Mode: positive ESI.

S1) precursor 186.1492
81.0700:100[C6H9+ loss of C4H11NO2] 67.0545:49[C5H7+ loss of C5H13NO2] 123.1170:38[C9H15+ loss of CH5NO2] 85.0649:35[C5H9O+ loss of C5H11NO] 119.9753:34 116.9520:27 133.1014:26[C10H13+ loss of 2 H2O + NH3] 71.0494:22[C4H7O+ loss of C6H13NO] 151.1119:19[C10H15O+ loss of H2O + NH3] 169.1222:17[C10H17O2+ loss of NH3] 118.9676:15 117.9596:13 109.1014:13[C8H13+ loss of C2H7NO2] 91.0543:10[C7H7+ loss of C3H13NO2] 163.9649:8 134.9626:8 82.0735:8 55.0547:7[C4H7+ loss of C6H13NO2] 141.9837:7 134.1048:7 100.9671:7 83.0856:6[C6H11+ loss of C4H9NO2] 109.0648:6[C7H9O+ loss of C3H11NO] 100.9567:6 107.0856:6[C8H11+ loss of C2H9NO2] 76.9331:6 79.0544:6[C6H7+ loss of C4H13NO2] 133.9648:5
ID: Likely formula C10H16O2 ([M+NH4]+, ion C10H20NO2+). RT 378 s.

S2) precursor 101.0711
59.0608:100[C2H7N2+ loss of C2H2O] 60.0448:49[C2H6NO+ loss of C2H3N] 56.9653:21 79.0181:9 101.0710:6[C4H9N2O+ (precursor)] 74.0967:4 70.0129:4 61.0401:4 88.0231:3 58.0656:2 72.0810:1 55.0547:1
ID: Best ion formula, uncertain: C4H9N2O+. RT 378 s.

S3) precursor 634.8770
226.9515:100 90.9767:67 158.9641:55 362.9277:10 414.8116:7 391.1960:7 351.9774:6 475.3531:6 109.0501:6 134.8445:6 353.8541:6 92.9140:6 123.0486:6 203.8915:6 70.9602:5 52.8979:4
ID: Reads as inorganic or metal-containing ion. RT 380 s.

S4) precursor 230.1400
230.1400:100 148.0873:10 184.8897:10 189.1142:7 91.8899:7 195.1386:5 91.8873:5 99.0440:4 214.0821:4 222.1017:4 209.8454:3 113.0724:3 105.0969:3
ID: The ion is C12H16N5+. A better scan would help confirm this. RT 381 s.

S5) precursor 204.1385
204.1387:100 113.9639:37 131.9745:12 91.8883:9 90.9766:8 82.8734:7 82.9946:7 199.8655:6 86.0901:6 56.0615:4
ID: Reads as inorganic or metal-containing ion. RT 382 s.

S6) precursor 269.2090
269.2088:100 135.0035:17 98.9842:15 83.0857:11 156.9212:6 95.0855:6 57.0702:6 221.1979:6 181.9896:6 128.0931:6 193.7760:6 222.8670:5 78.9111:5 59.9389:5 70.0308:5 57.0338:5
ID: Best ion formula, uncertain: C14H30NaO3+. This ion alone may not settle the call. RT 382 s.

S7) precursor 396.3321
89.0598:100[C4H9O2+] 133.0862:62[C6H13O3+] 71.0858:25[C5H11+] 85.1013:23[C6H13+] 239.1485:21[C10H23O6+ loss of C10H23N] 57.0704:18[C4H9+] 379.3053:12[C20H43O6+ loss of NH3] 229.2167:6 177.1122:6[C8H17O4+] 91.8879:6 253.0448:5 312.8368:5 295.8503:5 351.8934:5 84.0957:5 138.8475:5 99.1170:4[C7H15+] 128.0541:4 73.9161:4
ID: [M+NH4]+ of C20H42O6; a weak lead is 2-[2-[2-[2-(2-decoxyethoxy)ethoxy]ethoxy]ethoxy]ethanol, CCCCCCCCCCOCCOCCOCCOCCOCCO or something close to it. Likely class: Organooxygen compounds. RT 383 s.
Possible structures for C20H42O6 [M+NH4]+ (probability): 2-[2-[2-[2-(2-decoxyethoxy)ethoxy]ethoxy]ethoxy]ethanol, CCCCCCCCCCOCCOCCOCCOCCOCCO 0.51; CCCCC(C)CCCCOCCOCCOCCOCCOCCO 0.06; CCCCCCC(C)CCOCCOCCOCCOCCOCCO 0.05; CC(C)CCCCCCCOCCOCCOCCOCCOCCO 0.04; CCCCCC(C)CCCOCCOCCOCCOCCOCCO 0.04; something else 0.30

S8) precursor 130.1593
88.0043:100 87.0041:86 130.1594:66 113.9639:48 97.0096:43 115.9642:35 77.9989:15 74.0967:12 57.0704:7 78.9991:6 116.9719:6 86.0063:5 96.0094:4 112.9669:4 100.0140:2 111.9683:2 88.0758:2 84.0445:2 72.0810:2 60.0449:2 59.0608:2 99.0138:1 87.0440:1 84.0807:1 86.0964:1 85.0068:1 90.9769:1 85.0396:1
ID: Best ion formula, uncertain: C8H20N+. Possibly formed in the source. Some main peaks are unassigned, so the spectrum may be mixed. RT 384 s.

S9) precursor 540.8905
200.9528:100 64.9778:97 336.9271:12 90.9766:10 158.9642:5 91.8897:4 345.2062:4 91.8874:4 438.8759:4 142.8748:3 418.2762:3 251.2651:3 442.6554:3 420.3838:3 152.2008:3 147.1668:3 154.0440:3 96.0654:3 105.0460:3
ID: Reads as inorganic or metal-containing ion. RT 384 s.

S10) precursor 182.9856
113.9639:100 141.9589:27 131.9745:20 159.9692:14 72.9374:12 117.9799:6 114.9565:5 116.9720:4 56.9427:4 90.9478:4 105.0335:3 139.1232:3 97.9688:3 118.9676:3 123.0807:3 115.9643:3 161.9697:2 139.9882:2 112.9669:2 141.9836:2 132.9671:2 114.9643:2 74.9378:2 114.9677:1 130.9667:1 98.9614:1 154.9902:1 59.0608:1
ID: Reads as inorganic or metal-containing ion. RT 385 s.

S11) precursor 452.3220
89.0597:100[C4H9O2+] 163.1329:87[C8H19O3+] 155.0705:66[C8H11O3+] 145.1226:59[C8H17O2+] 317.1957:32 57.0703:23[C4H9+] 157.0862:21[C8H13O3+] 107.0703:20[C4H11O3+] 101.0962:18[C6H13O+] 217.1080:17[C10H17O5+] 255.1587:13 90.9767:12 173.0812:12[C8H13O4+] 146.1258:12 164.1366:11 273.1698:9 360.4075:8 161.8958:8 143.1452:8 150.8115:8 146.8098:7 240.8505:7 202.8134:7 176.0058:7
ID: [M+NH4]+ of C22H42O8; best candidate, uncertain: Bis[2-(2-butoxyethoxy)ethyl] hexandioate, CCCCOCCOCCOC(=O)CCCCC(=O)OCCOCCOCCCC. RT 387 s.
Possible structures for C22H42O8 [M+NH4]+ (probability): Bis[2-(2-butoxyethoxy)ethyl] hexandioate, CCCCOCCOCCOC(=O)CCCCC(=O)OCCOCCOCCCC 0.69; bis[2-(2-butoxyethoxy)ethyl] 2-propylpropanedioate, CCCCOCCOCCOC(=O)C(CCC)C(=O)OCCOCCOCCCC 0.03; something else 0.28

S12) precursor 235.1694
235.1693:100[C15H23O2+ (precursor)] 179.1069:26[C11H15O2+ loss of C4H8] 57.0703:18[C4H9+ loss of C11H14O2] 232.9353:2 91.8887:2
ID: Likely formula C15H22O2 ([M+H]+, ion C15H23O2+). RT 388 s.
Possible structures for C15H22O2 [M+H]+ (probability): 3,5-Ditert-butyl-4-hydroxybenzaldehyde, CC(C)(C)c1cc(C=O)cc(C(C)(C)C)c1O 0.39; 3,5-Di-tert-butylsalicylaldehyde, CC(C)(C)c1cc(C=O)c(O)c(C(C)(C)C)c1 0.08; something else 0.53

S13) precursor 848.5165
105.0700:100[C8H9+] 89.0598:83 133.0863:43 225.1276:21[C16H17O+] 147.0808:19[C10H11O+] 121.0650:13[C8H9O+] 131.0858:11[C10H11+] 87.0441:10[C4H7O2+] 149.0962:9[C10H13O+] 90.9766:8 106.0734:7 226.9521:7 373.2161:5[C26H29O2+] 177.1123:5 645.9942:4 788.9702:4 539.0528:4 165.0910:4 221.1611:3 107.0491:3 401.0193:3 103.1092:3 134.0895:3 75.8722:3 56.9015:3 63.0585:3 115.9262:3 136.1176:3
ID: Likely formula C46H70O13 ([M+NH4]+, ion C46H74NO13+). RT 391 s.
Possible structures for C46H70O13 [M+NH4]+ (probability): CC(OCCOCCOCCOCCOCCOCCOCCOCCOCCOCCOCCOCCOc1ccc(C(C)c2ccccc2)cc1)c1ccccc1 (in silico) 0.11; something else 0.89

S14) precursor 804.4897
105.0700:100[C8H9+] 89.0598:83 133.0862:48 225.1277:20[C16H17O+] 147.0808:17[C10H11O+] 121.0651:9[C8H9O+] 106.0734:8 177.1123:6 200.9529:6 131.0858:6[C10H11+] 87.0442:5[C4H7O2+] 149.0964:5[C10H13O+] 91.8883:5 249.1279:5[C18H17O+] 131.0707:4[C6H11O3+] 724.5523:4 232.8363:4 541.0955:4 201.1862:4 298.7147:4 117.0699:3 69.0668:3 65.9252:3
ID: Likely formula C44H66O12 ([M+NH4]+, ion C44H70NO12+). RT 392 s.

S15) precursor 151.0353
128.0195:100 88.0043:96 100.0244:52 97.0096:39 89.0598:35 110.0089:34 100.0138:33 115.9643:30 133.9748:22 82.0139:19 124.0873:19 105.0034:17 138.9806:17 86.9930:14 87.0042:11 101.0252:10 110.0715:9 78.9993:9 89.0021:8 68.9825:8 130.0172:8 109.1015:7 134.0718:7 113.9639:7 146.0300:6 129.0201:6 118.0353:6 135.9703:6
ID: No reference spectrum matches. No formula scored well. RT 393 s.

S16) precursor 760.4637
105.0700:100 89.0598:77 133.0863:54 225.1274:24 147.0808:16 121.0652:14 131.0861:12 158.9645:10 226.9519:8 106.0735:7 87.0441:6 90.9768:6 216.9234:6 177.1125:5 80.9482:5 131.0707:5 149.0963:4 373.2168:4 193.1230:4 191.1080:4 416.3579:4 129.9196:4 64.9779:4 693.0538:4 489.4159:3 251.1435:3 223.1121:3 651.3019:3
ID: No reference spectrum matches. No formula scored well. Fragments with one fitting formula: 133.0863 C6H13O3+, 131.0861 C10H11+, 121.0652 C8H9O+, 105.0700 C8H9+, 89.0598 C4H9O2+, 87.0441 C4H7O2+. RT 393 s.

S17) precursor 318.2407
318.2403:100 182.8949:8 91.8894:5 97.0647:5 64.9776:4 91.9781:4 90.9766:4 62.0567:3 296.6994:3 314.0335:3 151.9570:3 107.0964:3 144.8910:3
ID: Best ion formula, uncertain: C18H33NNaO2+. This ion alone may not settle the call. RT 393 s.

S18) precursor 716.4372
105.0700:100[C8H9+] 89.0598:58 133.0862:40 121.0651:18[C8H9O+] 147.0807:16[C10H11O+] 225.1274:15[C16H17O+] 87.0441:9[C4H7O2+] 177.1122:8 149.0964:6[C10H13O+] 269.1537:5[C18H21O2+] 106.0734:5 131.0859:4[C10H11+] 90.9767:4 165.0907:4 134.0897:4 91.8877:4 687.4872:3 309.1917:3 90.0628:3 488.1968:3 163.8096:3 642.1213:3 127.0105:3 110.0385:3 211.1315:3 494.2151:3 169.8783:3 137.1547:3
ID: Best ion formula, uncertain: C40H62NO10+. RT 394 s.

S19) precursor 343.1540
163.0754:100[C10H11O2+ loss of C10H12O3] 105.0336:88[C7H5O+] 89.0598:13 133.0862:12 164.0788:12 106.0370:5 327.2008:5 80.9479:5 90.9767:4 87.0442:4 140.0685:4 335.8818:3 97.0649:2 146.0661:2 112.9532:2 97.8816:2 144.8465:2 182.7866:2 117.0766:2 147.1174:2 52.0163:2
ID: [M+H]+ of C20H22O5; best candidate, uncertain: Di(propylene glycol) dibenzoate, CC(COCC(C)OC(=O)c1ccccc1)OC(=O)c1ccccc1. RT 395 s.
Possible structures for C20H22O5 [M+H]+ (probability): Di(propylene glycol) dibenzoate, CC(COCC(C)OC(=O)c1ccccc1)OC(=O)c1ccccc1 0.59; 2-(2-benzoyloxypropoxy)propyl benzoate, CC(COC(=O)c1ccccc1)OCC(C)OC(=O)c1ccccc1 0.11; 3-(3-benzoyloxypropoxy)propyl benzoate, O=C(OCCCOCCCOC(=O)c1ccccc1)c1ccccc1 0.10; 2-(1-benzoyloxypropan-2-yloxy)propyl benzoate, CC(COC(=O)c1ccccc1)OC(C)COC(=O)c1ccccc1 0.09; something else 0.11

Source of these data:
Acquired on: Q Exactive
Study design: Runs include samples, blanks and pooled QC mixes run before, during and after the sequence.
Dataset: Laboratory UC Berkeley Metabolomics
MassIVE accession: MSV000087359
